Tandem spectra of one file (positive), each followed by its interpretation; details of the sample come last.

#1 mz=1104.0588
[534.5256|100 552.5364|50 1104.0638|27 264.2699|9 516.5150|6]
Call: Ion formula probably C70H139N2O6+. Some main peaks are unassigned, so the spectrum may be mixed. It comes off at 432 s.

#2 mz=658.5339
[658.5384|100[precursor] 641.5152|72[C41H69O5+ loss of NH3] 623.5026|69[C41H67O4+ loss of H2O + NH3] 339.2901|51[C21H39O3+] 369.3510|35[C27H45+] 337.2730|19[C21H37O3+] 285.2233|11[C20H29O+] 359.2623|8 267.2106|8[C20H27+] 383.3714|6[C28H47+] 201.1653|6[C15H21+] 370.3482|6[C26H44N+] 313.2830|6 311.0458|5 593.3694|5 121.1003|5[C9H13+] 201.1250|4 287.2345|4]
Call: Ion formula probably C41H72NO5+. It comes off at 443 s.

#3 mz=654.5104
[369.3519|100 654.5068|44[precursor] 619.4692|22 636.5060|8 619.5411|7 637.3197|6 233.1187|5[C14H17O3+] 601.4606|4 367.3317|4 637.5355|3 251.1293|2 161.1350|2 243.2087|2 147.1173|2 135.1168|2 397.3821|2 601.5154|2 257.2249|2]
Call: Ion formula probably C39H69NNaO5+. This ion alone may not settle the call. It comes off at 423 s.

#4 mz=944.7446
[944.7484|100[precursor] 909.7147|67[C57H97O8+ loss of H2O + NH3] 891.7008|51 627.4605|30[C39H63O6+] 615.4995|18[C39H67O5+] 631.4899|16[C39H67O6+] 599.5061|14[C39H67O4+] 369.3500|14[C27H45+] 391.2836|10[C24H39O4+] 554.4536|10 809.6251|7 787.6152|6[C48H83O8+] 777.6027|5 827.6358|5[C51H87O8+] 873.6904|5[C53H93O9+ loss of C4H9N] 927.7225|4[C57H99O9+ loss of NH3] 785.5953|4[C48H81O8+] 293.2138|4]
Call: Ion formula probably C57H102NO9+. It comes off at 445 s.

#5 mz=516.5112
[264.2691|100[C18H34N+] 516.5146|79[precursor] 369.3527|60 383.3682|16 147.1164|3 161.1325|3]
Call: Ion formula probably C35H66NO+. It comes off at 430 s.

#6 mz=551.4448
[369.3499|100[C27H45+] 551.4429|18[precursor] 183.1024|11[C10H15O3+] 165.0922|7[C10H13O2+] 161.1315|5[C12H17+] 233.2275|4 273.2654|4 175.1465|4 147.1155|4 257.2263|3 135.1167|3]
Call: Likely the lipid CE 10:3;O (C37H58O3, [M+H]+). It comes off at 450 s.

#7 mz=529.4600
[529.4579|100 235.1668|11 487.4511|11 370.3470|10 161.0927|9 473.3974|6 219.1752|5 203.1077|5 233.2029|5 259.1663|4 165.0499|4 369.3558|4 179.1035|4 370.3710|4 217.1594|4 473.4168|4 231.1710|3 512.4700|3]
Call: Ion formula probably C35H61O3+. A better scan would help confirm this. It comes off at 440 s.

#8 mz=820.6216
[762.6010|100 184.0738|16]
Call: Ion formula probably C48H87NO7P+. A better scan would help confirm this. Some main peaks are unassigned, so the spectrum may be mixed. It comes off at 434 s.

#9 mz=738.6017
[369.3521|100[C27H45+] 738.6003|23[precursor] 703.5636|12[C47H75O4+ loss of H2O + NH3] 685.5532|9[C47H73O3+ loss of 2 H2O + NH3] 335.2225|7[C20H31O4+] 317.2112|7[C20H29O3+] 721.5736|4[C47H77O5+ loss of NH3] 299.1995|4 367.3352|3 161.1327|3 243.2114|2 147.1172|2]
Call: [M+NH4]+ of C47H76O5; a weak lead is CCCCCC(O)C=CC1C(O)CC(=O)C1CC=CCCCC(=O)OC1CCC2(C)C(=CCC3C2CCC2(C)C(C(C)CCCC(C)C)CCC32)C1 or something close to it. It comes off at 449 s.
Ranked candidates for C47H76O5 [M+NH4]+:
CCCCCC(O)C=CC1C(O)CC(=O)C1CC=CCCCC(=O)OC1CCC2(C)C(=CCC3C2CCC2(C)C(C(C)CCCC(C)C)CCC32)C1 0.30
not listed 0.70

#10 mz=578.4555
[578.4556|100[precursor] 369.3519|34[C27H45+] 210.1114|26[C11H16NO3+] 189.1612|3 161.1324|2[C12H17+] 257.2288|2[C19H29+] 175.1522|2 205.1967|2[C15H25+] 543.4327|2 201.1581|2 229.1896|2 149.1300|2 245.2317|2 135.1185|1[C10H15+] 264.2661|1 561.4496|1 107.0875|1 192.1087|1]
Call: Likely formula C38H59NO3 ([M+H]+, ion C38H60NO3+). Likely class: Steroids and steroid derivatives. It comes off at 415 s.

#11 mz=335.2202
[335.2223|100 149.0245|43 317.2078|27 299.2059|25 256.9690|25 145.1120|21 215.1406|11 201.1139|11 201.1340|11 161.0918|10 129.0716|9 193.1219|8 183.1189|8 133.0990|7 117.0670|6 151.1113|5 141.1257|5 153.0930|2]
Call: Likely formula C20H30O4 ([M+H]+, ion C20H31O4+). It comes off at 448 s.

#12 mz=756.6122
[369.3528|100[C27H45+] 756.6121|28[precursor] 703.5656|14[C47H75O4+ loss of 2 H2O + NH3] 335.2225|9[C20H31O4+] 685.5549|7[C47H73O3+ loss of H9NO3] 603.4769|6 317.2113|6[C20H29O3+] 370.3560|5 721.5742|4[C47H77O5+ loss of H2O + NH3] 219.1743|3 371.3593|3 525.4308|3 299.2021|2]
Call: Tentatively CCCCCC(O)C=CC1C(O)CC(O)C1CC(=O)CCCCC(=O)OC1CCC2(C)C(=CCC3C2CCC2(C)C(C(C)CCCC(C)C)CCC32)C1 (C47H78O6, [M+NH4]+). It comes off at 410 s.
Ranked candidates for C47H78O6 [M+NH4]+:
CCCCCC(O)C=CC1C(O)CC(O)C1CC(=O)CCCCC(=O)OC1CCC2(C)C(=CCC3C2CCC2(C)C(C(C)CCCC(C)C)CCC32)C1 0.56
CCCCCC(O)C=CC1OC(O)CC(O)C1CC=CCCCC(=O)OC1CCC2(C)C(=CCC3C2CCC2(C)C(C(C)CCCC(C)C)CCC32)C1 0.25
not listed 0.19

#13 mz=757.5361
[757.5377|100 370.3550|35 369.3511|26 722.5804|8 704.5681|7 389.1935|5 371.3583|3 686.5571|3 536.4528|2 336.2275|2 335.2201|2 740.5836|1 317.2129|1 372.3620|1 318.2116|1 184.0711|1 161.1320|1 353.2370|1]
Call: Likely formula C47H74O6 ([M+Na]+, ion C47H74NaO6+). This ion alone may not settle the call. It comes off at 426 s.

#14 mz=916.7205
[916.7183|100[precursor] 881.6838|48[C55H93O8+ loss of H2O + NH3] 899.6902|38 643.4550|27[C39H63O7+] 605.4785|18[C37H65O6+] 589.4803|18[C37H65O5+] 277.2166|6[C18H29O2+] 293.2095|6[C18H29O3+] 625.4458|3 863.6985|3[C52H95O9+ loss of C3H3N] 575.5005|3[C37H67O4+] 863.6743|2[C55H91O7+ loss of 2 H2O + NH3] 898.7028|2 851.5286|2 720.5659|2 579.5307|2 351.2517|2 573.4741|2]
Call: Ion formula probably C55H98NO9+. It comes off at 452 s.

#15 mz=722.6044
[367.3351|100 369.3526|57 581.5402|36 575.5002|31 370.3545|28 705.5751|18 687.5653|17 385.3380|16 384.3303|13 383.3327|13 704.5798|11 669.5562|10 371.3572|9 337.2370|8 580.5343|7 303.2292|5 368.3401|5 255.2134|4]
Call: Ranked ion formulas (unconfirmed): C42H80N3O6+ 0.16. It comes off at 452 s.

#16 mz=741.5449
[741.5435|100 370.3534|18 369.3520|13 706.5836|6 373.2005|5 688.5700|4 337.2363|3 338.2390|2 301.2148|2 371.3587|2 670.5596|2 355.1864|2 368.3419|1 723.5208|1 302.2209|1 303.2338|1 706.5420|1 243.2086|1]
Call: Ion formula probably C47H74NaO5+. This ion alone may not settle the call. It comes off at 428 s.

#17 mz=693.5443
[383.3293|100[C27H43O+] 693.5527|72[precursor] 676.4617|11 369.3441|8 675.5429|6 370.3535|4 143.1175|3 691.3184|2]
Call: Ion formula probably C45H73O5+. This ion alone may not settle the call. It comes off at 451 s.

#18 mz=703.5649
[703.5623|100[precursor] 369.3507|56[C27H45+] 384.3347|11 383.3317|10[C27H43O+] 335.2212|7[C20H31O4+] 184.0723|7 685.5510|7[C47H73O3+ loss of H2O] 686.5527|6 317.2097|5[C20H29O3+] 667.5482|3[C47H71O2+ loss of 2 H2O] 385.3415|2 367.3312|2 287.2698|2 299.2005|2 161.1331|2 591.4359|2 301.2233|2 147.1178|2]
Call: Ion formula probably C47H75O4+. Likely class: Steroids and steroid derivatives. It comes off at 451 s.

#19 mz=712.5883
[367.3370|100[C27H43+] 369.3521|57[C27H45+] 712.5840|39[precursor] 695.5445|11 677.5461|11[C45H73O4+ loss of H2O + NH3] 383.3304|7[C27H43O+] 385.3434|7 384.3365|7 293.2134|6[C18H29O3+] 309.2057|4 652.5006|3 147.1171|3 652.5234|3 659.5317|3 215.1764|2 694.5432|2 273.2659|2]
Call: Ion formula probably C45H78NO5+. A better scan would help confirm this. It comes off at 433 s.
Ranked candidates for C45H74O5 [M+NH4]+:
CCCCCC(O)C=CC1C(O)CC(O)C1CC=CCC(=O)OC1CCC2(C)C(=CCC3C2CCC2(C)C(C(C)CCCC(C)C)CCC32)C1 0.19
not listed 0.81

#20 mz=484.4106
[369.3517|100[C27H45+] 149.1370|11 287.2732|9[C21H35+] 161.1333|9[C12H17+] 159.1190|8 243.2087|8 233.2279|8[C17H29+] 467.4326|7 147.1224|7 109.1040|7 135.1188|7 95.0847|6[C7H11+] 467.3431|6 449.4344|6 133.0998|5 449.4628|5 407.2379|4 175.1484|4]
Call: Ion formula probably C32H54NO2+. A better scan would help confirm this. It comes off at 425 s.

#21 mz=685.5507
[685.5533|100[precursor] 369.3525|64[C27H45+] 317.2090|11 161.1326|4[C12H17+] 370.3539|4 667.5488|3[C47H71O2+ loss of H2O] 147.1174|3[C11H15+] 367.3385|3[C27H43+] 299.2052|3 175.1465|2 149.1313|2 383.3326|2 219.2156|1 203.1029|1 203.1804|1]
Call: Ion formula probably C47H73O3+. It comes off at 428 s.
Ranked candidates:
CCCCCC(O)C=CC1C(=O)C=CC1CC=CCCCC(=O)OC1CCC2(C)C(=CCC3C2CCC2(C)C(C(C)CCCC(C)C)CCC32)C1 as [M+H-H2O]+ 0.12
CCCCCC=CC=C1C(=O)C=CC1CC=CCCCC(=O)OC1CCC2(C)C(=CCC3C2CCC2(C)C(C(C)CCCC(C)C)CCC32)C1 as [M+H]+ (in silico) 0.05
CCCCCC(O)C=CC1C(O)CC(=O)C1CC=CCCCC(=O)OC1CCC2(C)C(=CCC3C2CCC2(C)C(C(C)CCCC(C)C)CCC32)C1 as [M+H-2H2O]+ 0.05
not listed 0.78

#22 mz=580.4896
[580.4924|100[precursor] 563.4658|90[C35H63O5+ loss of NH3] 517.4605|36[C34H61O3+ loss of CH5NO2] 275.1646|26[C17H23O3+] 293.1750|25[C17H25O4+] 545.4575|11[C35H61O4+ loss of H2O + NH3] 229.1590|10[C16H21O+] 370.3551|10 247.1694|9[C16H23O2+] 369.3513|7 257.1538|7[C17H21O2+] 149.0953|4[C10H13O+] 191.1063|4[C12H15O2+] 311.1836|3 201.1635|3 461.3987|2 219.1008|2]
Call: Likely formula C35H62O5 ([M+NH4]+, ion C35H66NO5+). It comes off at 409 s.

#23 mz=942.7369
[942.7322|100[precursor] 907.7017|38 925.7096|28[C55H98NaO9+ loss of NH3] 643.4555|15[C37H64NaO7+] 615.4969|12 631.4918|12 889.6852|7 277.2146|3 627.4631|3[C37H64NaO6+] 293.2099|3 599.4994|3[C37H68NaO4+] 645.4702|2 629.4750|2 871.6698|2[C51H92NaO9+ loss of C4H9N] 605.4715|2[C35H66NaO6+] 589.4844|2 597.4834|1 575.5021|1]
Call: Ion formula probably C55H101NNaO9+. This ion alone may not settle the call. It comes off at 454 s.

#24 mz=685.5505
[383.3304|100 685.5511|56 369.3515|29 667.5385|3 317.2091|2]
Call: Ranked ion formulas (unconfirmed): C42H73N2O5+ 0.33. It comes off at 449 s.

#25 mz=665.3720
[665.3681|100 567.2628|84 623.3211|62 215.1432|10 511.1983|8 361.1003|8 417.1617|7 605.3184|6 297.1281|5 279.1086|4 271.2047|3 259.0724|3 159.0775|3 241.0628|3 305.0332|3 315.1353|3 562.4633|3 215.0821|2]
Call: Ranked ion formulas (unconfirmed): C30H58NaO14+ 0.10. It comes off at 443 s.

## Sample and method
Species: Rattus norvegicus
Run details: time: 52 weeks of diet; feeding state: Fed; method: reversed phase LC-QTOF; treatment: ad libitum feeding; material: plasma; genotype: low capacity runner
Data set: Metabolomics Workbench ST000758 - GNPS - Effects of caloric restriction in HCR/LCR rats
Repository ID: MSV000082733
